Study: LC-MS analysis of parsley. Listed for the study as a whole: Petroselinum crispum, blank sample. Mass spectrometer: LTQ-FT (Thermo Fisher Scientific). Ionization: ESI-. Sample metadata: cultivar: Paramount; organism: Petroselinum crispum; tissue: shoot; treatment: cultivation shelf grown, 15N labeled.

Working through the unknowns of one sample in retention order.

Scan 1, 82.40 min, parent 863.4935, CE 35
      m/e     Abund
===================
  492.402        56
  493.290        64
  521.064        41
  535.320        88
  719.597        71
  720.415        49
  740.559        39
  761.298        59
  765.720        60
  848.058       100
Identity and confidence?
Best ion formula, uncertain: C50H71O12-. This ion alone may not settle the call. Much of the strong signal is not assigned to this ion.

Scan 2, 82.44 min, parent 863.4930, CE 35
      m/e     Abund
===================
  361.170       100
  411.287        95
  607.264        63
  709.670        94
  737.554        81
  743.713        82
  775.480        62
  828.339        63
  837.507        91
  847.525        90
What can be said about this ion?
Best ion formula, uncertain: C50H71O12-. This ion alone may not settle the call. Much of the strong signal is not assigned to this ion.

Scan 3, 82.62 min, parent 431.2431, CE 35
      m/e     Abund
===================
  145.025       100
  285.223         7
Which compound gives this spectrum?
Best ion formula, uncertain: C25H35O6-. Much of the strong signal is not assigned to this ion.

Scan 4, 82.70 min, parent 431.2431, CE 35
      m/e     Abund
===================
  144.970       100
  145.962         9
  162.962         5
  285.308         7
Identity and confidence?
The ion is C25H35O6-. This scan alone may not settle the call. Much of the strong signal is not assigned to this ion.

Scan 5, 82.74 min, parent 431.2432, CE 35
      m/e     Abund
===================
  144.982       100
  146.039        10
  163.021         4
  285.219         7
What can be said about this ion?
The ion is C25H35O6-. This scan alone may not settle the call. Much of the strong signal is not assigned to this ion.

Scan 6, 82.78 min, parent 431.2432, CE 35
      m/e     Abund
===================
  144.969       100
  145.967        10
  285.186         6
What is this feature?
The ion is C25H35O6-. This scan alone may not settle the call. Much of the strong signal is not assigned to this ion.

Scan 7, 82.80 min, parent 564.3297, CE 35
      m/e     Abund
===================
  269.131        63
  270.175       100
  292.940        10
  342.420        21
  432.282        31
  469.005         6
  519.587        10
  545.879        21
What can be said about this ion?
Likely formula C26H50NO7P ([M+HCOO]-, ion C27H51NO9P-). Likely class: Glycerophospholipids. This scan alone may not settle the call. The spectrum may be mixed.
Annotated peaks: 432.282 = C26H41O3P-• | 269.131 = C14H22O3P-

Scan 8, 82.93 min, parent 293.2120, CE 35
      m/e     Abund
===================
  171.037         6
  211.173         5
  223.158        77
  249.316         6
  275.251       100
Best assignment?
Best ion formula, uncertain: C18H29O3-. This scan alone may not settle the call. Much of the strong signal is not assigned to this ion.

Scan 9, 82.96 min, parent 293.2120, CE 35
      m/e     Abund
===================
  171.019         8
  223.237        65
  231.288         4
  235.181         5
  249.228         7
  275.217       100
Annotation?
Best ion formula, uncertain: C18H29O3-. This scan alone may not settle the call. Much of the strong signal is not assigned to this ion.

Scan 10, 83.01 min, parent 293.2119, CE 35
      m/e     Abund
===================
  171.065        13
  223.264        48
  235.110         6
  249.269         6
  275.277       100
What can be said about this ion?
Best ion formula, uncertain: C18H29O3-. Much of the strong signal is not assigned to this ion.

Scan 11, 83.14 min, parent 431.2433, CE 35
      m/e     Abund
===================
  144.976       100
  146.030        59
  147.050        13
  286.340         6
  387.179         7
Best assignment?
The ion is C25H35O6-. This scan alone may not settle the call. Much of the strong signal is not assigned to this ion.

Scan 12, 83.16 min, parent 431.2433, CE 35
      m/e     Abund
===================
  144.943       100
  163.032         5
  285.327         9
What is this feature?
The ion is C25H35O6-. This scan alone may not settle the call. Much of the strong signal is not assigned to this ion.

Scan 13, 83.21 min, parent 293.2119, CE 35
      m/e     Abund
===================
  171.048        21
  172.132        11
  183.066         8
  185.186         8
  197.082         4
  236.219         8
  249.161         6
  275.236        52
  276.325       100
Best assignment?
Best ion formula, uncertain: C18H29O3-. This scan alone may not settle the call. Much of the strong signal is not assigned to this ion.

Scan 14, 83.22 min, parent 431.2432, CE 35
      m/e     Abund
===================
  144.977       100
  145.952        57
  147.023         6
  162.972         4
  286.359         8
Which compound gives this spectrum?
The ion is C25H35O6-. This scan alone may not settle the call.

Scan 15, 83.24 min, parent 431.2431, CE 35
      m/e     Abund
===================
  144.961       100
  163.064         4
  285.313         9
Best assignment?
The ion is C25H35O6-. This scan alone may not settle the call. Much of the strong signal is not assigned to this ion.

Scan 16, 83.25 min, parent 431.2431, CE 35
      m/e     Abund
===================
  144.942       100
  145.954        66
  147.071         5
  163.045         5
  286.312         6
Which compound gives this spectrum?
The ion is C25H35O6-. This scan alone may not settle the call. Much of the strong signal is not assigned to this ion.

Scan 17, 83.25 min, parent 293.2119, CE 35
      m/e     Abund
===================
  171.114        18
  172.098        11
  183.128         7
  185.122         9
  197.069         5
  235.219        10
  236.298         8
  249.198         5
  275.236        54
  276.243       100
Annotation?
Best ion formula, uncertain: C18H29O3-. This scan alone may not settle the call. Much of the strong signal is not assigned to this ion.

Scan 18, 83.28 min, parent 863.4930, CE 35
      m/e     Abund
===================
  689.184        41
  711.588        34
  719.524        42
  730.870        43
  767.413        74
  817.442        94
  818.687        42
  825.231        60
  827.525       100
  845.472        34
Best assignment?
Best ion formula, uncertain: C50H71O12-. This ion alone may not settle the call. Much of the strong signal is not assigned to this ion.

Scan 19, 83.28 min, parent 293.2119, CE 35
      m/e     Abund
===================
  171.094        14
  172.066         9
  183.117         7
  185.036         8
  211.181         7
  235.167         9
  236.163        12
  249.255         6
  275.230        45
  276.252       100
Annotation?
The ion is C18H29O3-. This scan alone may not settle the call. Much of the strong signal is not assigned to this ion.

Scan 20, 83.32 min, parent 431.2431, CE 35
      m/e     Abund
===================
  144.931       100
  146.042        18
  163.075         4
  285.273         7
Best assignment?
The ion is C25H35O6-. This scan alone may not settle the call. Much of the strong signal is not assigned to this ion.

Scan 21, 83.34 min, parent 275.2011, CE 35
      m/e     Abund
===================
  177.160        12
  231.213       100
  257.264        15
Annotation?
The ion is C18H27O2-.

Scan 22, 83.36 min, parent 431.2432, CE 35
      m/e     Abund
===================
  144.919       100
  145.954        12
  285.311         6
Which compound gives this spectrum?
The ion is C25H35O6-. This scan alone may not settle the call. Much of the strong signal is not assigned to this ion.

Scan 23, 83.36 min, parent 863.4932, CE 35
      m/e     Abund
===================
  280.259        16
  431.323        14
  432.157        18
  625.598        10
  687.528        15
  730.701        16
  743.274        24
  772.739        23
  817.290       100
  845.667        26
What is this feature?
Best ion formula, uncertain: C50H71O12-. This ion alone may not settle the call. Much of the strong signal is not assigned to this ion.

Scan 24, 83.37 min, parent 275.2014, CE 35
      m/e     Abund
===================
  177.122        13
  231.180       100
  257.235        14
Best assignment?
Best ion formula, uncertain: C18H27O2-. Much of the strong signal is not assigned to this ion.

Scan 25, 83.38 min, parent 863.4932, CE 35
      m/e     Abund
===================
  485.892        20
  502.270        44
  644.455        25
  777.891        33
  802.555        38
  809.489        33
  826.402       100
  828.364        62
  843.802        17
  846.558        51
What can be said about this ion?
Best ion formula, uncertain: C50H71O12-. This ion alone may not settle the call. Much of the strong signal is not assigned to this ion.

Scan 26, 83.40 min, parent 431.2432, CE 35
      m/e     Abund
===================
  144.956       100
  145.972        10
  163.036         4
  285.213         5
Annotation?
The ion is C25H35O6-. This scan alone may not settle the call. Much of the strong signal is not assigned to this ion.

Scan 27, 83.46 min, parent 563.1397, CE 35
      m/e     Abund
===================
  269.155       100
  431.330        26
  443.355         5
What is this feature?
Ranked ion formulas (unconfirmed): C26H27O14- (score 0.65, explains 39%). If right, neutral C26H28O14, [M-H]-. The spectrum may be mixed.

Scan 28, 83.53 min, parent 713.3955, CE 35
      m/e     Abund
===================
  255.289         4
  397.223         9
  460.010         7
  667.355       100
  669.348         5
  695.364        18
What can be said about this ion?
Ranked ion formulas (unconfirmed): C27H62N4O15P- (score 0.38, explains 65%). Precursor loses C2H6O to 667.355.

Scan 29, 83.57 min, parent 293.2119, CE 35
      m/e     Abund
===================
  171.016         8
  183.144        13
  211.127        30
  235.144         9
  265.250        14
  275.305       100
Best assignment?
Best ion formula, uncertain: C18H29O3-. This scan alone may not settle the call. Much of the strong signal is not assigned to this ion.

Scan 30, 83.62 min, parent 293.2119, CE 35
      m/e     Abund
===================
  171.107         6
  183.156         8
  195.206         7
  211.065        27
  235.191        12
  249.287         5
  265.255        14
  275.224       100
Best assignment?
Best ion formula, uncertain: C18H29O3-. This scan alone may not settle the call. Much of the strong signal is not assigned to this ion.

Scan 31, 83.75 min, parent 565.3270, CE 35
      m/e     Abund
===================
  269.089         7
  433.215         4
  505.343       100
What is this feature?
Ranked ion formulas (unconfirmed): C25H49N4O8S- (score 0.46, explains 76%).

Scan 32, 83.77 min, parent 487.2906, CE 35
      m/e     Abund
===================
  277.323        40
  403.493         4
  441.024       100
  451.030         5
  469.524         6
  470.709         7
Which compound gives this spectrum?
The ion is C25H43O9-. This scan alone may not settle the call. Much of the strong signal is not assigned to this ion.

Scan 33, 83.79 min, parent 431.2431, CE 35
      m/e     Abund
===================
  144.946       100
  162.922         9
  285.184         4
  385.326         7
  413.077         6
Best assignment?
Best ion formula, uncertain: C25H35O6-. This scan alone may not settle the call. Much of the strong signal is not assigned to this ion.

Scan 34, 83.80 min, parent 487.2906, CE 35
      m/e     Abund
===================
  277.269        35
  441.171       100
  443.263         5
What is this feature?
The ion is C25H43O9-. This scan alone may not settle the call. Much of the strong signal is not assigned to this ion.
